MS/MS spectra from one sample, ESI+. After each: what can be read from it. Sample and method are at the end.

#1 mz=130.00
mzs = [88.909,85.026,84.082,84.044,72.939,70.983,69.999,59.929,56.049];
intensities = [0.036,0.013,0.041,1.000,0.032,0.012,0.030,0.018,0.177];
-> Reads as inorganic or metal-containing ion. This scan alone may not settle the call. It comes off at 1.8 min.

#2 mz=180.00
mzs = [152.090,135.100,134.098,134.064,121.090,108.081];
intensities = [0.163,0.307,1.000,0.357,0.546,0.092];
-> Reads as inorganic or metal-containing ion. This scan alone may not settle the call. It comes off at 1.8 min.

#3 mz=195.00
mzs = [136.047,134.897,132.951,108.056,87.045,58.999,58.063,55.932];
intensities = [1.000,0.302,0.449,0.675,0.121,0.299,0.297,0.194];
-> Reads as inorganic or metal-containing ion. This scan alone may not settle the call. It comes off at 1.8 min.

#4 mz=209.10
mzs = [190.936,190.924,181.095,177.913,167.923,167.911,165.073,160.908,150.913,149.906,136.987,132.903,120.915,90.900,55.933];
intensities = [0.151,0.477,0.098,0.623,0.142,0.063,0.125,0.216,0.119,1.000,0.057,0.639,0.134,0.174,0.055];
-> Reads as inorganic or metal-containing ion. It comes off at 1.8 min.

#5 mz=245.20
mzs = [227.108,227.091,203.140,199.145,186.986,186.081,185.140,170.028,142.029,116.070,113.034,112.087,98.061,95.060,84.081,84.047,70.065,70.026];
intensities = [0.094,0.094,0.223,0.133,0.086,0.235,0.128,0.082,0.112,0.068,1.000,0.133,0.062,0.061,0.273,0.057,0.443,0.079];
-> Reads as inorganic or metal-containing ion. This scan alone may not settle the call. It comes off at 1.8 min.

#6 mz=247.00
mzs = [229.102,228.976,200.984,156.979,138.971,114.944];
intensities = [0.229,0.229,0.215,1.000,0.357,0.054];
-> Reads as inorganic or metal-containing ion. This scan alone may not settle the call. It comes off at 1.8 min.

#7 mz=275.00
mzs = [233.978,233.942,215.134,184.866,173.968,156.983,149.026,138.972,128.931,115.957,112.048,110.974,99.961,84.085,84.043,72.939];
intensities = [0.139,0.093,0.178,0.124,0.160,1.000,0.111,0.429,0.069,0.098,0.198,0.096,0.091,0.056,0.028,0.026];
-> Reads as inorganic or metal-containing ion. This scan alone may not settle the call. It comes off at 1.8 min.

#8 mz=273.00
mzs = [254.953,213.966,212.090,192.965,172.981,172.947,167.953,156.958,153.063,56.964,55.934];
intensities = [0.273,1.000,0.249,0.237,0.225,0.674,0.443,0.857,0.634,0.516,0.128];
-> Reads as inorganic or metal-containing ion. This scan alone may not settle the call. It comes off at 1.8 min.

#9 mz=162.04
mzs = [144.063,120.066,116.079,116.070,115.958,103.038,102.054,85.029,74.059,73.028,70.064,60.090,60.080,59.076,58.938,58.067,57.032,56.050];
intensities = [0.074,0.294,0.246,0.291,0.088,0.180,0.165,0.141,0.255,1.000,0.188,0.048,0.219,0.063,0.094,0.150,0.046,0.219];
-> By mass alone: 85.029 C4H5O2+, 73.028 C3H5O2+. It comes off at 1.8 min.

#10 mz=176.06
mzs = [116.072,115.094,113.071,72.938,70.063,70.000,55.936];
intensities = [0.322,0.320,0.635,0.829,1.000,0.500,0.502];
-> Reads as inorganic or metal-containing ion. This scan alone may not settle the call. It comes off at 1.8 min.

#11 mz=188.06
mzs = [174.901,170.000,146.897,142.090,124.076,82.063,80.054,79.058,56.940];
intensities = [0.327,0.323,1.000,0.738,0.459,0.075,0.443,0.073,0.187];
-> Reads as inorganic or metal-containing ion. This scan alone may not settle the call. It comes off at 1.8 min.

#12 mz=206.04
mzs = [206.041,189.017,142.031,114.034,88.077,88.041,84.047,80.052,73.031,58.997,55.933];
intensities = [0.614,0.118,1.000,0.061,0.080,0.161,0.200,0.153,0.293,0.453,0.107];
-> Reads as inorganic or metal-containing ion. This scan alone may not settle the call. It comes off at 1.8 min.

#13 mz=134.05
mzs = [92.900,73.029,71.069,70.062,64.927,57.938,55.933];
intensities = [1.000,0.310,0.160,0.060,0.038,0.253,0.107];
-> Reads as inorganic or metal-containing ion. This scan alone may not settle the call. It comes off at 1.8 min.

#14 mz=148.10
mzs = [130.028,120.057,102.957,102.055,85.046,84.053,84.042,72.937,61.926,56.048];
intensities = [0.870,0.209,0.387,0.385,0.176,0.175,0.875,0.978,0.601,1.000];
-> Reads as inorganic or metal-containing ion. This scan alone may not settle the call. It comes off at 1.8 min.

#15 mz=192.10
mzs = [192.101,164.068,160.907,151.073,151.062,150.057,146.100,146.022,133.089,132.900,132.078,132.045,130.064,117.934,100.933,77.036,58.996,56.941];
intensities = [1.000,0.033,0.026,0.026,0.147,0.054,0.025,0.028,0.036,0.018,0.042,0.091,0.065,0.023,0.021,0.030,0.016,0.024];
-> Reads as inorganic or metal-containing ion. This scan alone may not settle the call. It comes off at 1.8 min.

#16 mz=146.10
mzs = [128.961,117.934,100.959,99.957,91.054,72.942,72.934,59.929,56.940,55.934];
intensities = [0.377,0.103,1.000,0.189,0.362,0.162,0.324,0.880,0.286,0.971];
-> Reads as inorganic or metal-containing ion. It comes off at 1.8 min.

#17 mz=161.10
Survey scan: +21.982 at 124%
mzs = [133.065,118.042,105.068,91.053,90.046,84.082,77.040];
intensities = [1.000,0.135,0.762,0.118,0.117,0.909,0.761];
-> Reads as inorganic or metal-containing ion. This scan alone may not settle the call. It comes off at 1.8 min.

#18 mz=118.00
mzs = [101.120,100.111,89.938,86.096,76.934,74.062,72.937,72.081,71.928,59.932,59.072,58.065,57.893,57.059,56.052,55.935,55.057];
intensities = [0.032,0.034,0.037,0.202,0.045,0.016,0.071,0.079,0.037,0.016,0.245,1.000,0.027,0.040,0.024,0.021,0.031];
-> Reads as inorganic or metal-containing ion. This scan alone may not settle the call. It comes off at 1.8 min.

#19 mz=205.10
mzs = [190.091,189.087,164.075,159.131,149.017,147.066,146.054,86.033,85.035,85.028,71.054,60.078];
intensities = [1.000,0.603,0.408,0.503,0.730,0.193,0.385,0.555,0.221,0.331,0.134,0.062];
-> Reads as inorganic or metal-containing ion. This scan alone may not settle the call. It comes off at 1.8 min.

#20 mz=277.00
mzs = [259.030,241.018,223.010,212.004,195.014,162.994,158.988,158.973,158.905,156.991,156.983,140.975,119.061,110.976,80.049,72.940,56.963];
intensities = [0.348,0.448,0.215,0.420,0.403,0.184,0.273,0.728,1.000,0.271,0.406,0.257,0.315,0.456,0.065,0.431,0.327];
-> Reads as inorganic or metal-containing ion. This scan alone may not settle the call. The spectrum may be mixed. It comes off at 1.8 min.

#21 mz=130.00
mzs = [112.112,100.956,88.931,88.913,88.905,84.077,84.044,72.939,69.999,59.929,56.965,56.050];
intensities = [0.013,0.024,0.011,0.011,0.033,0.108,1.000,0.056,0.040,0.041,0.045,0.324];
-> Reads as inorganic or metal-containing ion. This scan alone may not settle the call. It comes off at 1.8 min.

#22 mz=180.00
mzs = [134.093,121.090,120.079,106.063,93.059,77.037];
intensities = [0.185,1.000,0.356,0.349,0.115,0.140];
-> Reads as inorganic or metal-containing ion. This scan alone may not settle the call. It comes off at 1.8 min.

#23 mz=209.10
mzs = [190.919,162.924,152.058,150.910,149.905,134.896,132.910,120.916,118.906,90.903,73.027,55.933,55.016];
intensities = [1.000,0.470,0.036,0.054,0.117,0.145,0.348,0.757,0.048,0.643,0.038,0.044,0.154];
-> Reads as inorganic or metal-containing ion. It comes off at 1.8 min.

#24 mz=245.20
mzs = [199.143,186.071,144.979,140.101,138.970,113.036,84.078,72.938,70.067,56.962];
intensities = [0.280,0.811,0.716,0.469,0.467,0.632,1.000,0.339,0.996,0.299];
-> Reads as inorganic or metal-containing ion. This scan alone may not settle the call. It comes off at 1.9 min.

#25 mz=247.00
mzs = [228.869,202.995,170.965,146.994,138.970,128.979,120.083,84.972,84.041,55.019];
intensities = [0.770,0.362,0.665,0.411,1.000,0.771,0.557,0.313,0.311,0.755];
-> Reads as inorganic or metal-containing ion. This scan alone may not settle the call. It comes off at 1.9 min.

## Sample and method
Source: Mus musculus
Acquired on: ABI Sciex 5600 TripleTOF
Sample: material: serum; genotype: Ahr knockout (Ahr-/-); treatment: none (chow diet)
Dataset: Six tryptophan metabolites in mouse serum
